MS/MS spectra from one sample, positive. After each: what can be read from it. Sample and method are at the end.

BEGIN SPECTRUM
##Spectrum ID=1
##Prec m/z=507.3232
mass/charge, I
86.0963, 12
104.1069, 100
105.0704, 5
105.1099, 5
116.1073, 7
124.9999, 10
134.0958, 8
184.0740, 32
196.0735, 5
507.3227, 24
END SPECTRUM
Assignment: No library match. No confident formula. By mass alone: 134.0958 C9H12N+, 116.1073 C6H14NO+, 105.0704 C8H9+, 104.1069 C5H14NO+, 86.0963 C5H12N+. Observed at 12.7 min.

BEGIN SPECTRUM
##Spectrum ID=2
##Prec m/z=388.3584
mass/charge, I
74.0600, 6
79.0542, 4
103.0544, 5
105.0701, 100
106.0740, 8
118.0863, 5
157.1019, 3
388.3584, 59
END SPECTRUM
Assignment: Tentative composition C26H46NO+. Estimated probability 0.79. Observed at 17.2 min.
Peaks: m/z 74.0600 C3H8NO+; m/z 103.0544 C8H7+; m/z 105.0701 C8H9+; m/z 388.3584 C26H46NO+ (precursor)

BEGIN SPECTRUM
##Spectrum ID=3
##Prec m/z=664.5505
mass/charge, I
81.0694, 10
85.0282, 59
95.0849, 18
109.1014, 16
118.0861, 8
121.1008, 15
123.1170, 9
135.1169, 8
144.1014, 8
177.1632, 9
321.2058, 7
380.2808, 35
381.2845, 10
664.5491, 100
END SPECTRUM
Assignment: Tentative composition C40H74NO6+. Estimated probability 0.60. Observed at 20.6 min.
Peaks: m/z 81.0694 C6H9+; m/z 85.0282 C4H5O2+; m/z 95.0849 C7H11+; m/z 109.1014 C8H13+; m/z 118.0861 C5H12NO2+; m/z 121.1008 C9H13+; m/z 123.1170 C9H15+; m/z 135.1169 C10H15+; m/z 144.1014 C7H14NO2+; m/z 177.1632 C13H21+; m/z 321.2058 C19H29O4+; m/z 380.2808 C22H38NO4+; m/z 664.5491 C40H74NO6+ (precursor)

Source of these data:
Source: Orbicella faveolata
Acquired on: impact II
Study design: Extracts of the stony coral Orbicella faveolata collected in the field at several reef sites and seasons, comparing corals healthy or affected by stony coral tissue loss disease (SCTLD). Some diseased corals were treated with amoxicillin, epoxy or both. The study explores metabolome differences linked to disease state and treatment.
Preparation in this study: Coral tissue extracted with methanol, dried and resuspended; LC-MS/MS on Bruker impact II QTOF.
Sample: time: Winter; health: healthy (SCTLD absent); setting: Looe; material: coral tissue extract
Title: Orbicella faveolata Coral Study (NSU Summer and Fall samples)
